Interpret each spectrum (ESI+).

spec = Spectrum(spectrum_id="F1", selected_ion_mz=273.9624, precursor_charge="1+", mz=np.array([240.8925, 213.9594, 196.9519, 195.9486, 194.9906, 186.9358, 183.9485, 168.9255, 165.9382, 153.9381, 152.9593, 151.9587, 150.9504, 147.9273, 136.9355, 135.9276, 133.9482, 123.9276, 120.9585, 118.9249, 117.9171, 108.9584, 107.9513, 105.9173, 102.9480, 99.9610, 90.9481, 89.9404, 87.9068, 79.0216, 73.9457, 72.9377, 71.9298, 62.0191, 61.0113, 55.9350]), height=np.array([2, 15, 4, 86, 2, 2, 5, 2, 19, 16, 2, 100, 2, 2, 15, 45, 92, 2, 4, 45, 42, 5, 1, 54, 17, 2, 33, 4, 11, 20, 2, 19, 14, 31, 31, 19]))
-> Likely inorganic or metal-containing ion. Confidence 0.80. tR 0.9 min.

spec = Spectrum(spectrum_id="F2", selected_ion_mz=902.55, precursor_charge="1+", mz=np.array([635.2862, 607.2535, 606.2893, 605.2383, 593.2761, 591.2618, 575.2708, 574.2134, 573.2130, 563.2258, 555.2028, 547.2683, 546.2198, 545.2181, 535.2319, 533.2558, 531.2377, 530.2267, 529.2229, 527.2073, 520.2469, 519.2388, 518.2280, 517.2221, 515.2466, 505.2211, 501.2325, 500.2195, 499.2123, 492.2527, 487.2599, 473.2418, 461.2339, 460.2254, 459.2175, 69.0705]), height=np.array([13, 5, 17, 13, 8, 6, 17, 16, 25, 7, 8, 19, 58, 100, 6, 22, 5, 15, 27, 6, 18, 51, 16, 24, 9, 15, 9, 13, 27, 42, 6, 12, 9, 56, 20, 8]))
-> C55H73N4O7+; most likely C55H72N4O7 as [M+H]+. No structure assigned. The selected precursor is its M+1 isotope peak. Confidence 0.83. tR 0.8 min.

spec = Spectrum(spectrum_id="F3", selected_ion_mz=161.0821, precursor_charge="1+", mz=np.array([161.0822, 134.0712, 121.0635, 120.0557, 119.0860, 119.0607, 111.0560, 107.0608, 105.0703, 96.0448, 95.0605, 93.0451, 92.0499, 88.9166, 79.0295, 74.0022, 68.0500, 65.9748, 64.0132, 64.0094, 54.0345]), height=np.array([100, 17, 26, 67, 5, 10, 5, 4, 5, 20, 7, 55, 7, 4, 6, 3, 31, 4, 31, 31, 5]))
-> Fragments with one fitting formula: 134.0712 C7H8N3+, 120.0557 C6H6N3+, 119.0860 C9H11+, 119.0607 C7H7N2+, 107.0608 C6H7N2+, 105.0703 C8H9+, 96.0448 C5H6NO+, 93.0451 C5H5N2+, 92.0499 C6H6N+, 79.0295 C4H3N2+, 68.0500 C4H6N+, 54.0345 C3H4N+. tR 0.6 min.

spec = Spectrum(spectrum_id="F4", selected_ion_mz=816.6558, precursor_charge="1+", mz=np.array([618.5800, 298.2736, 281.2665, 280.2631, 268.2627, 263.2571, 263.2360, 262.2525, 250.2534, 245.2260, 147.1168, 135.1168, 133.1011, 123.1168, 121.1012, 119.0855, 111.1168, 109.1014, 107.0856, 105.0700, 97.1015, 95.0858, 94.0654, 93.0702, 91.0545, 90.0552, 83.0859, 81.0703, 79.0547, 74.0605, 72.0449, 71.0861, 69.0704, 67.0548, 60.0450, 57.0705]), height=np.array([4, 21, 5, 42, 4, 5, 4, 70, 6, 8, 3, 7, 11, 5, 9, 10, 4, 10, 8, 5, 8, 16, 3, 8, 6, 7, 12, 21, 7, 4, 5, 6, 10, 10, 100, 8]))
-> Fragments with one fitting formula: 119.0855 C9H11+, 109.1014 C8H13+, 107.0856 C8H11+, 97.1015 C7H13+, 95.0858 C7H11+, 93.0702 C7H9+, 91.0545 C7H7+, 90.0552 C3H8NO2+, 83.0859 C6H11+, 81.0703 C6H9+, 79.0547 C6H7+, 71.0861 C5H11+, 69.0704 C5H9+, 67.0548 C5H7+, 60.0450 C2H6NO+, 57.0705 C4H9+. tR 0.8 min.

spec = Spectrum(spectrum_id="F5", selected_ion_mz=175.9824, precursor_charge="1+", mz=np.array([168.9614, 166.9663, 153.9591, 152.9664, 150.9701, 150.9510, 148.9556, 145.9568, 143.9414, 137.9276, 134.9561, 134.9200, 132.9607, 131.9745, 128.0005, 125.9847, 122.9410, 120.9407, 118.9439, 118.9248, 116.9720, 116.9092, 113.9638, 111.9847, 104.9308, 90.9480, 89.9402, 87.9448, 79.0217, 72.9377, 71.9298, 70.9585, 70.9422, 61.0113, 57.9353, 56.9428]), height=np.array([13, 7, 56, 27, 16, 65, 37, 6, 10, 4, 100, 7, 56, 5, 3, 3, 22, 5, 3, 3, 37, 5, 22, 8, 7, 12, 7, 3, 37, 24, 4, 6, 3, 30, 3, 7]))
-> Likely inorganic or metal-containing ion. Confidence 0.80. tR 0.9 min.

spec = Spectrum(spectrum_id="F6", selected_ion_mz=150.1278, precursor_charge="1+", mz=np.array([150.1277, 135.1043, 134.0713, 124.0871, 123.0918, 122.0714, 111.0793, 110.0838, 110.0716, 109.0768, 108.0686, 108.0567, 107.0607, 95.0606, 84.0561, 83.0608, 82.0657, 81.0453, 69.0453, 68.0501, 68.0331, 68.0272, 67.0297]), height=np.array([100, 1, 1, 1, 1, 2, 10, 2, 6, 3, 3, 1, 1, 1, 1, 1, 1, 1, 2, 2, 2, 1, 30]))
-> Fragments with one fitting formula: 68.0501 C4H6N+. tR 0.8 min.

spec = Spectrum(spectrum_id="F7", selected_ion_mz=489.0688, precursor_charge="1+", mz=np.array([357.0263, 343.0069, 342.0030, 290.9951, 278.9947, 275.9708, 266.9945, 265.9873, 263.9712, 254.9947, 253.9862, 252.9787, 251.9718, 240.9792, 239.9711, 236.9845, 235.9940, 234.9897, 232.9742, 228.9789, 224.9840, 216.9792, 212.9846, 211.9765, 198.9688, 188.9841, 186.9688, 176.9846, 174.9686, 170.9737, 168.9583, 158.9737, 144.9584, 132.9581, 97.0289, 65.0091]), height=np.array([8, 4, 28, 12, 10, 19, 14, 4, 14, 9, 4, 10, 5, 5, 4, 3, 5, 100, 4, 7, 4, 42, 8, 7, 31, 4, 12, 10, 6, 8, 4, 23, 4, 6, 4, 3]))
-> Likely inorganic or metal-containing ion. Confidence 0.80. tR 0.9 min.

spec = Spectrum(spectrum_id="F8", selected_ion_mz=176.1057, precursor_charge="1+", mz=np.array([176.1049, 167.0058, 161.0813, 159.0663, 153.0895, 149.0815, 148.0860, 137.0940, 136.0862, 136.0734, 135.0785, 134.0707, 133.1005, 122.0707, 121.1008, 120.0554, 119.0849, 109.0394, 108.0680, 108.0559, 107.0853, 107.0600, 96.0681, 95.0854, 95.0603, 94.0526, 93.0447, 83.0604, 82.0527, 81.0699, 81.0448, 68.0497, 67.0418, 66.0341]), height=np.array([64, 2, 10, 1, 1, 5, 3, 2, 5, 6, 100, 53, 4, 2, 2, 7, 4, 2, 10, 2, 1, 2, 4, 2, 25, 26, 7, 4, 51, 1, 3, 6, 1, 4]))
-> Fragments with one fitting formula: 161.0813 C7H13O4+, 120.0554 C6H6N3+, 68.0497 C4H6N+. tR 0.8 min.

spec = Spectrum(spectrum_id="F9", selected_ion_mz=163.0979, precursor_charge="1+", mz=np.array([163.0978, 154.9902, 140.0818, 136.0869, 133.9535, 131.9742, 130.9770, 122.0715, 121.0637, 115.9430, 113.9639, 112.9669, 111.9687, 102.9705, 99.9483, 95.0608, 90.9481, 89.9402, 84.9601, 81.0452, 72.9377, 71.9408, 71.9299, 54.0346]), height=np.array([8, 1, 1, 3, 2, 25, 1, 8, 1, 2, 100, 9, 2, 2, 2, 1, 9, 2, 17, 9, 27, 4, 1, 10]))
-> Fragments with one fitting formula: 122.0715 C6H8N3+, 81.0452 C4H5N2+, 54.0346 C3H4N+. tR 0.8 min.

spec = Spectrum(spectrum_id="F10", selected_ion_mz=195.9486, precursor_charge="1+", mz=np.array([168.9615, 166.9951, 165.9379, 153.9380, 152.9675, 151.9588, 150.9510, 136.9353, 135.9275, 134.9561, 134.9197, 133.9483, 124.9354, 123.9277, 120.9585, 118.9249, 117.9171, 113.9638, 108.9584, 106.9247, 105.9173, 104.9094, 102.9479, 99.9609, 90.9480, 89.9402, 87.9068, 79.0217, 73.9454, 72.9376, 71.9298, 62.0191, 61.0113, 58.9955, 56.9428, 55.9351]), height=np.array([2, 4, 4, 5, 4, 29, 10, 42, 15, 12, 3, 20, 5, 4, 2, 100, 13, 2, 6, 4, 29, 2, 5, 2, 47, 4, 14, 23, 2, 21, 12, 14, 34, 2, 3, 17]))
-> Likely inorganic or metal-containing ion. Confidence 0.80. tR 0.9 min.

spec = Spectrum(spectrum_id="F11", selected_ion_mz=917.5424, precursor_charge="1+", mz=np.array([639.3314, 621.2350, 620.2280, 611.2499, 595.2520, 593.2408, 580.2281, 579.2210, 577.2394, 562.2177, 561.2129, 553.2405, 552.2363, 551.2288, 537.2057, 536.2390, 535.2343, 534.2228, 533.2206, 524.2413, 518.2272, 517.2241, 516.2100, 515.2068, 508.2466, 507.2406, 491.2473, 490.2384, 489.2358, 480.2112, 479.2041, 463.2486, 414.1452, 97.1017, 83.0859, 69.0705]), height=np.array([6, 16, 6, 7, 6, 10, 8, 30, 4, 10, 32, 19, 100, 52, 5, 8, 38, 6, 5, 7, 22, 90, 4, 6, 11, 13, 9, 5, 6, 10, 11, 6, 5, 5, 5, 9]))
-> Fragments with one fitting formula: 97.1017 C7H13+, 83.0859 C6H11+, 69.0705 C5H9+. tR 0.8 min.

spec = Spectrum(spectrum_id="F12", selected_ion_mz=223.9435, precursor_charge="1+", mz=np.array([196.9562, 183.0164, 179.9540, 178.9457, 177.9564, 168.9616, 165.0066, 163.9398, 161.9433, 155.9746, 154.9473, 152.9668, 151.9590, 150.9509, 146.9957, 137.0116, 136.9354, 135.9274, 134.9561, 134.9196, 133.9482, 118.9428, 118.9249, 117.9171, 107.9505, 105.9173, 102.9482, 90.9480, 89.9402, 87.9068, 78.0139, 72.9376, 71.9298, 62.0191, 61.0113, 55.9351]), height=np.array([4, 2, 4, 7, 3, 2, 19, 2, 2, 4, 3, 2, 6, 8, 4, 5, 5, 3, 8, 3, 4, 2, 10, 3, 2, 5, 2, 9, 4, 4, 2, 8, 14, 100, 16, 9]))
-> Likely inorganic or metal-containing ion. Confidence 0.80. tR 0.9 min.

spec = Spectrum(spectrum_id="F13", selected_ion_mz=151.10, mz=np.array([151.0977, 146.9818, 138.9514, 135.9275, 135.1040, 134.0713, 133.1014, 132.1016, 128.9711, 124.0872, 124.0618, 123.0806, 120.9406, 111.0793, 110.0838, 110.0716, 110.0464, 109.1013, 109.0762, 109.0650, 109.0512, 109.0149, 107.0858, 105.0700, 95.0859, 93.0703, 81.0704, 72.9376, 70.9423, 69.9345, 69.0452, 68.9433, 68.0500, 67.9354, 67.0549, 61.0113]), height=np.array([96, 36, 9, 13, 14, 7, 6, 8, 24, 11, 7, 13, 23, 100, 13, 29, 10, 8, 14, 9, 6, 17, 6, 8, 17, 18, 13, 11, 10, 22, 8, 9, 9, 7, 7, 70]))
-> Fragments with one fitting formula: 124.0872 C6H10N3+, 123.0806 C8H11O+, 110.0716 C5H8N3+, 109.1013 C8H13+, 109.0650 C7H9O+, 109.0512 C4H5N4+, 107.0858 C8H11+, 105.0700 C8H9+, 95.0859 C7H11+, 93.0703 C7H9+, 81.0704 C6H9+, 69.0452 C3H5N2+, 68.0500 C4H6N+. tR 0.8 min.

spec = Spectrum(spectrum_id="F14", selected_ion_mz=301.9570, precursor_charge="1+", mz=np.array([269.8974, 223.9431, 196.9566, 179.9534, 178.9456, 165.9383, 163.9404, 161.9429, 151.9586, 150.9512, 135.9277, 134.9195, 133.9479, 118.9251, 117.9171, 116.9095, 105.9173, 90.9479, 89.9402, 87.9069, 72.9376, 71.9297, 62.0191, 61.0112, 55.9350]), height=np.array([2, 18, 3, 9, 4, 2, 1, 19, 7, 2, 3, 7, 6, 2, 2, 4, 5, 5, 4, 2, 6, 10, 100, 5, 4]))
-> Likely inorganic or metal-containing ion. Confidence 0.80. tR 0.8 min.

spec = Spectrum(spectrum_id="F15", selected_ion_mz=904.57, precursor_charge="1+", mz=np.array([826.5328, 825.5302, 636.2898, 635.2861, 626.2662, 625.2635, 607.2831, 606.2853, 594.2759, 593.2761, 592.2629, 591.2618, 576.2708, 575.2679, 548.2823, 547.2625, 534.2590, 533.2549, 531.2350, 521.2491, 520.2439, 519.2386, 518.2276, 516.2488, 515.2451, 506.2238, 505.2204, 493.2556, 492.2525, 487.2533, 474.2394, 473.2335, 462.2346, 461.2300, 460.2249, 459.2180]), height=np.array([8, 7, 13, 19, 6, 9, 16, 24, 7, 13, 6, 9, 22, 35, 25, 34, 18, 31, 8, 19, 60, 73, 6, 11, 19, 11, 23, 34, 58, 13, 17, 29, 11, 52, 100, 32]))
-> C55H75N4O7+; most likely C55H74N4O7 as [M+H]+. No structure assigned. Class: Tetrapyrroles and derivatives. The selected precursor is its M+1 isotope peak. Confidence 0.79. tR 0.8 min.

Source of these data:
Source: Euphorbiaceae
MS platform: Q-Exactive Plus
Preparation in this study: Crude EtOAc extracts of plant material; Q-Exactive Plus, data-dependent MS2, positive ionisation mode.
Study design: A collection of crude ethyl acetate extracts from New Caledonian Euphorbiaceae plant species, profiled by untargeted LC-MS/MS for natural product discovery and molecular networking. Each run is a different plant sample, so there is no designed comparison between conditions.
Extract: ethyl acetate
Setting: New Caledonia
Method: Q-Exactive Plus, ddMS2, positive mode
Material: plant crude extract
Dataset: New Caledonian Euphorbiaceae part1
